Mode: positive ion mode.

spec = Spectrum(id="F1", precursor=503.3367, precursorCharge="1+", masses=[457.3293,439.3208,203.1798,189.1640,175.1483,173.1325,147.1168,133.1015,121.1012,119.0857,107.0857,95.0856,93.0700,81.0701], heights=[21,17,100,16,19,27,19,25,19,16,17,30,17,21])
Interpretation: Likely Medicagenic acid, CC1(C)CCC2(C(=O)O)CCC3(C)C(=CCC4C5(C)CC(O)C(O)C(C)(C(=O)O)C5CCC43C)C2C1 or a close isomer (C30H46O6, [M+H]+). Confidence 0.82. Retention 4.9 min.
Peak formulas, by exact mass: 81.0701: C6H9+; 93.0700: C7H9+; 95.0856: C7H11+; 107.0857: C8H11+; 119.0857: C9H11+; 121.1012: C9H13+; 133.1015: C10H13+; 147.1168: C11H15+; 173.1325: C13H17+; 175.1483: C13H19+; 189.1640: C14H21+; 203.1798: C15H23+; 439.3208: C29H43O3+; 457.3293: C29H45O4+
Structure candidates for C30H46O6 [M+H]+, most likely first: 0.49 Medicagenic acid, CC1(C)CCC2(C(=O)O)CCC3(C)C(=CCC4C5(C)CC(O)C(O)C(C)(C(=O)O)C5CCC43C)C2C1; 0.51 other

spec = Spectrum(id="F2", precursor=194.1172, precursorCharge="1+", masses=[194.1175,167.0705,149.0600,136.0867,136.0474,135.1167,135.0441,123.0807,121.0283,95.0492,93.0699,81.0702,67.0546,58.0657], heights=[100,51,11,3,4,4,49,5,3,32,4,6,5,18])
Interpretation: Ion formula C11H16NO2+; adduct and structure open. Confidence 0.97. Retention 4.9 min.
Peak formulas, by exact mass: 58.0657: C3H8N+; 67.0546: C5H7+; 81.0702: C6H9+; 93.0699: C7H9+; 95.0492: C6H7O+; 121.0283: C7H5O2+; 123.0807: C8H11O+; 135.0441: C8H7O2+; 135.1167: C10H15+; 149.0600: C9H9O2+; 194.1175: precursor

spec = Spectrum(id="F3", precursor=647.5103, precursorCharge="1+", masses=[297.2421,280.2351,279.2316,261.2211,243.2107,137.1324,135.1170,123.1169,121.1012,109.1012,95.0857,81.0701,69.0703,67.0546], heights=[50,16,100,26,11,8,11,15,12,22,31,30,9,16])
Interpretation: Tentative formulas, best first: C36H71O9+ 0.55; C37H67N4O5+ 0.09. The first would be C36H70O9 as [M+H]+. Assuming C36H71O9+: main product ions: 297.2421 C18H33O3+, 279.2316 C18H31O2+, 261.2211 C18H29O+, 243.2107 C18H27+, 137.1324 C10H17+, 135.1170 C10H15+, 123.1169 C9H15+, 121.1012 C9H13+, 109.1012 C8H13+, 95.0857 C7H11+, 81.0701 C6H9+, 69.0703 C5H9+, 67.0546 C5H7+. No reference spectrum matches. Retention 4.9 min.

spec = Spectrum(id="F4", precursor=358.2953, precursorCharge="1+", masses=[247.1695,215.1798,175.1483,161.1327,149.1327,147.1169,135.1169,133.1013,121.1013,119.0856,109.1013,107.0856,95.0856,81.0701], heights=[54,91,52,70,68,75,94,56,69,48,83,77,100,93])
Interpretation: Ion formula C20H40NO4+; adduct and structure open. A better scan would help confirm this. Confidence 0.97. Retention 4.9 min.
Peak formulas, by exact mass: 81.0701: C6H9+; 95.0856: C7H11+; 107.0856: C8H11+; 109.1013: C8H13+; 119.0856: C9H11+; 121.1013: C9H13+; 133.1013: C10H13+; 135.1169: C10H15+; 147.1169: C11H15+; 149.1327: C11H17+; 161.1327: C12H17+; 175.1483: C13H19+

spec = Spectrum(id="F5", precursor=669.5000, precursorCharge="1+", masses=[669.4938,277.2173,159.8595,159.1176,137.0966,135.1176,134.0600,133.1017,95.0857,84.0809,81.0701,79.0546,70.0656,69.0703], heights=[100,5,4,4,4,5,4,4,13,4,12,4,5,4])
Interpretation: Small ions: 159.1176 C12H15+, 135.1176 C10H15+, 133.1017 C10H13+, 95.0857 C7H11+, 84.0809 C5H10N+, 81.0701 C6H9+, 79.0546 C6H7+, 70.0656 C4H8N+, 69.0703 C5H9+. No formula scored well. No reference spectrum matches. Retention 4.9 min.

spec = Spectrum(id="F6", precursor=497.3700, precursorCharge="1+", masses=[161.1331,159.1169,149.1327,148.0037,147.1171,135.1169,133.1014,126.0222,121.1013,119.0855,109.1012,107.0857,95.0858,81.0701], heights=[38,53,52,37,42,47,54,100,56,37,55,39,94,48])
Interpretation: Small ions: 161.1331 C12H17+, 159.1169 C12H15+, 149.1327 C11H17+, 147.1171 C11H15+, 135.1169 C10H15+, 133.1014 C10H13+, 121.1013 C9H13+, 119.0855 C9H11+, 109.1012 C8H13+, 107.0857 C8H11+, 95.0858 C7H11+, 81.0701 C6H9+. No formula scored well. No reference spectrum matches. Retention 4.9 min.

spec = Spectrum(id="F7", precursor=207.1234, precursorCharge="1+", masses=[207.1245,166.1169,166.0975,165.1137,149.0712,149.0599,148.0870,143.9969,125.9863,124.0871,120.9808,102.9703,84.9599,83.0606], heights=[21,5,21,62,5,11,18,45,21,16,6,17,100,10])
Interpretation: Best ion formula, uncertain: C10H15N4O+. A better scan would help confirm this. Some main peaks are unassigned, so the spectrum may be mixed. Retention 4.9 min.

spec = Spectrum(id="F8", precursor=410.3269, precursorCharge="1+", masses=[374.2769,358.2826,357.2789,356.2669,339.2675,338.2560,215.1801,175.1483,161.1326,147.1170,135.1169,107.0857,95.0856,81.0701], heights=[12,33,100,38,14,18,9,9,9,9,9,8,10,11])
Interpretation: Likely Deoxycholic acid, CC(CCC(=O)O)C1CCC2C3CCC4CC(O)CCC4(C)C3CC(O)C12C or a close isomer (C24H40O4, [M+NH4]+). Confidence 0.83. Retention 5.0 min.
Peak formulas, by exact mass: 81.0701: C6H9+; 95.0856: C7H11+; 107.0857: C8H11+; 135.1169: C10H15+; 147.1170: C11H15+; 161.1326: C12H17+; 175.1483: C13H19+; 215.1801: C16H23+; 339.2675: C24H35O+; 357.2789: C24H37O2+
Structure candidates for C24H40O4 [M+NH4]+, most likely first: 0.40 Deoxycholic acid, CC(CCC(=O)O)C1CCC2C3CCC4CC(O)CCC4(C)C3CC(O)C12C; 0.08 Hyodeoxycholic acid, CC(CCC(=O)O)C1CCC2C3CC(O)C4CC(O)CCC4(C)C3CCC12C; 0.08 ChenoDeoxyCholic acid, CC(CCC(=O)O)C1CCC2C3C(O)CC4CC(O)CCC4(C)C3CCC12C; 0.04 CC(CCC(=O)O)C1CCC2C3CCC4CC(O)CCC4(C)C3C(O)CC12C; 0.04 11beta,12beta-Dihydroxy-5beta-cholan-24-oic Acid, CC(CCC(=O)O)C1CCC2C3CCC4CCCCC4(C)C3C(O)C(O)C12C; 0.36 other

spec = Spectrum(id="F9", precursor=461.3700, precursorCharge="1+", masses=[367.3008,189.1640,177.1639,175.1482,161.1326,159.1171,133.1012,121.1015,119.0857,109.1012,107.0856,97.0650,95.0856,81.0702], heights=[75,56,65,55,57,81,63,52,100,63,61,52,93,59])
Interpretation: Small ions: 161.1326 C12H17+, 159.1171 C12H15+, 133.1012 C10H13+, 121.1015 C9H13+, 119.0857 C9H11+, 109.1012 C8H13+, 107.0856 C8H11+, 95.0856 C7H11+, 81.0702 C6H9+. No formula scored well. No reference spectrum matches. Retention 5.0 min.

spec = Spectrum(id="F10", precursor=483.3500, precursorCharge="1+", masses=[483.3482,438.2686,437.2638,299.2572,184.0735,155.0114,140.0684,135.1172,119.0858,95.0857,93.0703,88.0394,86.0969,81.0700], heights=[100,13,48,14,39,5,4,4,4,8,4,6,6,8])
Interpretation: Small ions: 135.1172 C10H15+, 119.0858 C9H11+, 95.0857 C7H11+, 93.0703 C7H9+, 88.0394 C3H6NO2+, 86.0969 C5H12N+, 81.0700 C6H9+. No formula scored well. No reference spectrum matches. Retention 5.0 min.

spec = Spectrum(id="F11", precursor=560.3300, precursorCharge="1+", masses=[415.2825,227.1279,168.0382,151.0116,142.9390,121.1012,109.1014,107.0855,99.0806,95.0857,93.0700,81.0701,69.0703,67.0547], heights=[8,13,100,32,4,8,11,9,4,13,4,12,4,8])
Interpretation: Small ions: 121.1012 C9H13+, 109.1014 C8H13+, 107.0855 C8H11+, 95.0857 C7H11+, 81.0701 C6H9+, 67.0547 C5H7+. No formula scored well. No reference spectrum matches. Retention 5.0 min.

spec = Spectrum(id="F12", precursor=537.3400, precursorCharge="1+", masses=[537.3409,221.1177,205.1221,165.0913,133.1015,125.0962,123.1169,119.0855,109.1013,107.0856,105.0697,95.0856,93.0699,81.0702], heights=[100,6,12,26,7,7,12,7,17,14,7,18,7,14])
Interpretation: Small ions: 133.1015 C10H13+, 123.1169 C9H15+, 119.0855 C9H11+, 109.1013 C8H13+, 107.0856 C8H11+, 105.0697 C8H9+, 95.0856 C7H11+, 93.0699 C7H9+, 81.0702 C6H9+. No formula scored well. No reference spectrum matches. Retention 5.0 min.

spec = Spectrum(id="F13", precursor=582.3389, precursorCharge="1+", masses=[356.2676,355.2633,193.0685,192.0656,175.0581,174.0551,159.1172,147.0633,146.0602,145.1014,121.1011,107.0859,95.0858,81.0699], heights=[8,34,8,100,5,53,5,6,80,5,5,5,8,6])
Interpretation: C34H48NO7+; most likely C34H47NO7 as [M+H]+. No structure assigned. A better scan would help confirm this. Confidence 0.84. Retention 5.0 min.
Peak formulas, by exact mass: 81.0699: C6H9+; 95.0858: C7H11+; 107.0859: C8H11+; 121.1011: C9H13+; 145.1014: C11H13+; 146.0602: C9H8NO+; 159.1172: C12H15+; 174.0551: C10H8NO2+; 192.0656: C10H10NO3+; 355.2633: C24H35O2+
Structure candidates for C34H47NO7 [M+H]+, most likely first: 0.13 CC(CCC(=O)O)C1CCC2C3C(O)CC4CC(OC(=O)CC5C(=O)Nc6ccccc65)CCC4(C)C3CC(O)C12C (in silico); 0.87 other

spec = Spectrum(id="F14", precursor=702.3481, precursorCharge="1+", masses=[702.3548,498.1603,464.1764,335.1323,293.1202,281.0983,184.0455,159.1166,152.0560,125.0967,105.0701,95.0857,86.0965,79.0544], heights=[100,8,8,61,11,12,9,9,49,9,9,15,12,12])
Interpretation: Small ions: 159.1166 C12H15+, 125.0967 C8H13O+, 105.0701 C8H9+, 95.0857 C7H11+, 86.0965 C5H12N+, 79.0544 C6H7+. No formula scored well. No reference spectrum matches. Retention 5.0 min.

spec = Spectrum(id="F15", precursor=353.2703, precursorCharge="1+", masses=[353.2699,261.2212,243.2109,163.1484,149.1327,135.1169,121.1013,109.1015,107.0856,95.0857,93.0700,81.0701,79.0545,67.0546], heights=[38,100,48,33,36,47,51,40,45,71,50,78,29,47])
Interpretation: Tentatively the lipid MG 18:3 (C21H36O4, [M+H]+). Confidence 0.57. Retention 5.0 min.
Peak formulas, by exact mass: 67.0546: C5H7+; 79.0545: C6H7+; 81.0701: C6H9+; 93.0700: C7H9+; 95.0857: C7H11+; 107.0856: C8H11+; 109.1015: C8H13+; 121.1013: C9H13+; 135.1169: C10H15+; 149.1327: C11H17+; 163.1484: C12H19+; 243.2109: C18H27+; 261.2212: C18H29O+; 353.2699: precursor

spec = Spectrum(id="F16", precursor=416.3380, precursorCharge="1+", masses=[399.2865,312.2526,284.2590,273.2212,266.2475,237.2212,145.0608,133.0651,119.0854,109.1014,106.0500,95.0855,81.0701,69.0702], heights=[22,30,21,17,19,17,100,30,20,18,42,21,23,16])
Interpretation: Small ions: 119.0854 C9H11+, 109.1014 C8H13+, 106.0500 C3H8NO3+, 95.0855 C7H11+, 81.0701 C6H9+, 69.0702 C5H9+. No formula scored well. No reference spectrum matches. Retention 5.0 min.

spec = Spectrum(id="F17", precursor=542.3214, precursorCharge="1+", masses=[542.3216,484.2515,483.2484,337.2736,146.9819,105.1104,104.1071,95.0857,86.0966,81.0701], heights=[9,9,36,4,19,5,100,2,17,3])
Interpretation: C26H50NNaO7P+; most likely C26H50NO7P as [M+Na]+. No structure assigned. Confidence 0.97. Retention 5.1 min.
Peak formulas, by exact mass: 86.0966: C5H12N+; 104.1071: C5H14NO+; 146.9819: C2H5NaO4P+; 483.2484: C23H41NaO7P+; 542.3216: precursor

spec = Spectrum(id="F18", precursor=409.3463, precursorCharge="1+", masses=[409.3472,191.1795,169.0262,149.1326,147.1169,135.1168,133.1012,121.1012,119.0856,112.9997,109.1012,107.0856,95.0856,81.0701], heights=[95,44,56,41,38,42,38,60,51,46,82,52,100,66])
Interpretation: Small ions: 149.1326 C11H17+, 147.1169 C11H15+, 135.1168 C10H15+, 133.1012 C10H13+, 121.1012 C9H13+, 119.0856 C9H11+, 109.1012 C8H13+, 107.0856 C8H11+, 95.0856 C7H11+, 81.0701 C6H9+. No formula scored well. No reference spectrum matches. Retention 5.1 min.

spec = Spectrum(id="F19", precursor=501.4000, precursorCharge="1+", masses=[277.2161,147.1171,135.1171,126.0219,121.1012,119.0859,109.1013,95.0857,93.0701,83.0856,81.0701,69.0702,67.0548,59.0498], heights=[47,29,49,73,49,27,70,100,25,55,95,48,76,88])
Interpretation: Small ions: 147.1171 C11H15+, 135.1171 C10H15+, 121.1012 C9H13+, 119.0859 C9H11+, 109.1013 C8H13+, 95.0857 C7H11+, 93.0701 C7H9+, 83.0856 C6H11+, 81.0701 C6H9+, 69.0702 C5H9+, 67.0548 C5H7+, 59.0498 C3H7O+. No formula scored well. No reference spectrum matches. Retention 5.1 min.

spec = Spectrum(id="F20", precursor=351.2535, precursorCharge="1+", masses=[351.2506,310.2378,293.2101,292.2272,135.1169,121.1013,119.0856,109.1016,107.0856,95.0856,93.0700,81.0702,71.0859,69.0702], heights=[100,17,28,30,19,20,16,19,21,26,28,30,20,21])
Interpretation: C21H35O4+; most likely C21H34O4 as [M+H]+. No structure assigned. Confidence 0.77. Retention 5.1 min.
Peak formulas, by exact mass: 69.0702: C5H9+; 71.0859: C5H11+; 81.0702: C6H9+; 93.0700: C7H9+; 95.0856: C7H11+; 107.0856: C8H11+; 109.1016: C8H13+; 119.0856: C9H11+; 121.1013: C9H13+; 135.1169: C10H15+; 293.2101: C18H29O3+; 351.2506: precursor

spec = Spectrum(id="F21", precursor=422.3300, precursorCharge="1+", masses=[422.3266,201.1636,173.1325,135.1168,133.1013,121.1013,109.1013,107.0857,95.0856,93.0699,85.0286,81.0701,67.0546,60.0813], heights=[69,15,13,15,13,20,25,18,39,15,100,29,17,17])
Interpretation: Best ion formula, uncertain: C25H44NO4+. A better scan would help confirm this. Confidence 0.90. Retention 5.1 min.
Peak formulas, by exact mass: 60.0813: C3H10N+; 67.0546: C5H7+; 81.0701: C6H9+; 85.0286: C4H5O2+; 93.0699: C7H9+; 95.0856: C7H11+; 107.0857: C8H11+; 109.1013: C8H13+; 121.1013: C9H13+; 133.1013: C10H13+; 135.1168: C10H15+; 173.1325: C13H17+; 201.1636: C15H21+; 422.3266: precursor

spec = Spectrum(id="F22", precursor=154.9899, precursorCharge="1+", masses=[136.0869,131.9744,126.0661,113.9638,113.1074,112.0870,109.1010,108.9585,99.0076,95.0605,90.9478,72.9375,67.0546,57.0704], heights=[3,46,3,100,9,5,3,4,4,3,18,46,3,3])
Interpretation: Reads as inorganic or metal-containing ion. Confidence 0.80. Retention 5.1 min.

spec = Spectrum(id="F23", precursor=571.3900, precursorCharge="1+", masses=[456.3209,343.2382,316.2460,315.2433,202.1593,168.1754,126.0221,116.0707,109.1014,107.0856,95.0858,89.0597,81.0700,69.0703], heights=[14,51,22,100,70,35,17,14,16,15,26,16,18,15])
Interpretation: Small ions: 168.1754 C11H22N+, 116.0707 C5H10NO2+, 109.1014 C8H13+, 107.0856 C8H11+, 95.0858 C7H11+, 89.0597 C4H9O2+, 81.0700 C6H9+, 69.0703 C5H9+. No formula scored well. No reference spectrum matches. Retention 5.1 min.

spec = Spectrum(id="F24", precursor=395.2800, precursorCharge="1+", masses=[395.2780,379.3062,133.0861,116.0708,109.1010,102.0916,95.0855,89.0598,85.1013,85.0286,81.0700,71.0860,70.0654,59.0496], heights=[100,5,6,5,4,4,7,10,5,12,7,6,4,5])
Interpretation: Small ions: 116.0708 C5H10NO2+, 109.1010 C8H13+, 95.0855 C7H11+, 89.0598 C4H9O2+, 85.1013 C6H13+, 85.0286 C4H5O2+, 81.0700 C6H9+, 71.0860 C5H11+, 70.0654 C4H8N+, 59.0496 C3H7O+. No formula scored well. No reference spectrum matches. Retention 5.1 min.

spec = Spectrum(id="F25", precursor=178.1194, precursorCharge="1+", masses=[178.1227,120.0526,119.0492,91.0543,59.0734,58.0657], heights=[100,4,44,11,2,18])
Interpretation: Small ions: 58.0657 C3H8N+. No formula scored well. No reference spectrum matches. Retention 5.1 min.

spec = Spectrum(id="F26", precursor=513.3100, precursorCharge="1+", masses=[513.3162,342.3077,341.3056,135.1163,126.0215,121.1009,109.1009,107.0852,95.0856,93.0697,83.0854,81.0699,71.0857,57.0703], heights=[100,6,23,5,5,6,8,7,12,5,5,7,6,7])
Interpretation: Small ions: 121.1009 C9H13+, 109.1009 C8H13+, 107.0852 C8H11+, 95.0856 C7H11+, 93.0697 C7H9+, 83.0854 C6H11+, 81.0699 C6H9+, 71.0857 C5H11+, 57.0703 C4H9+. No formula scored well. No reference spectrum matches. Retention 5.1 min.

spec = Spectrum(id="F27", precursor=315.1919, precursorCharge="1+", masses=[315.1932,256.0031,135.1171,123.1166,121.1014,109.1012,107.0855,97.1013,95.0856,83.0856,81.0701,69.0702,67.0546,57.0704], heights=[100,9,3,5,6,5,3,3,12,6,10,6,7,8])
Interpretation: Best ion formula, uncertain: C18H28NaO3+. Another ion of the same compound would help confirm this. Confidence 0.82. Retention 5.1 min.
Peak formulas, by exact mass: 57.0704: C4H9+; 67.0546: C5H7+; 69.0702: C5H9+; 81.0701: C6H9+; 83.0856: C6H11+; 95.0856: C7H11+; 97.1013: C7H13+; 107.0855: C8H11+; 109.1012: C8H13+; 121.1014: C9H13+; 123.1166: C9H15+; 135.1171: C10H15+; 315.1932: precursor

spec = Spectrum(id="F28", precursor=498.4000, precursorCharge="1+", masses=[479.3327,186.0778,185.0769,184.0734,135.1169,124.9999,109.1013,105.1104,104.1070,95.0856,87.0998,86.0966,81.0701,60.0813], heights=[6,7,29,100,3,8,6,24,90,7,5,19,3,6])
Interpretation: Small ions: 109.1013 C8H13+, 104.1070 C5H14NO+, 95.0856 C7H11+, 86.0966 C5H12N+, 60.0813 C3H10N+. No formula scored well. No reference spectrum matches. Retention 5.1 min.

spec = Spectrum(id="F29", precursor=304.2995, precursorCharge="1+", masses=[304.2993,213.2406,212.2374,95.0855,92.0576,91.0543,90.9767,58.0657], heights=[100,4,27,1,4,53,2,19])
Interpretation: Likely Benzododecinium, CCCCCCCCCCCC[N+](C)(C)Cc1ccccc1 or a close isomer (C21H38N, [M]+). Likely class: Benzene and substituted derivatives. Confidence 0.81. Retention 5.1 min.
Peak formulas, by exact mass: 58.0657: C3H8N+; 91.0543: C7H7+; 212.2374: C14H30N+; 304.2993: precursor
Structure candidates for C21H38N [M]+, most likely first: 0.81 Benzododecinium, CCCCCCCCCCCC[N+](C)(C)Cc1ccccc1; 0.19 other

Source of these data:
Source: Mus musculus
MS platform: Q Exactive
Study design: Fecal metabolomics of mice subjected to sleep disruption compared with undisturbed controls. Mice on regular chow or high-fat diet were sampled before sleep disruption and 2 and 4 days after it began.
Preparation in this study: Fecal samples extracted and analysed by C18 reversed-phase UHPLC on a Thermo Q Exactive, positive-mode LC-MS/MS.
Strain: C57BL/6N
Treatment: sleep disruption
Time: day 2 of sleep disruption
Latitude and longitude as deposited: 42.06 N, 87.67 W
Medium: regular chow diet
Method: C18 RP UHPLC, Q Exactive, positive mode
Material: feces
Data set: ONR MouseStudy
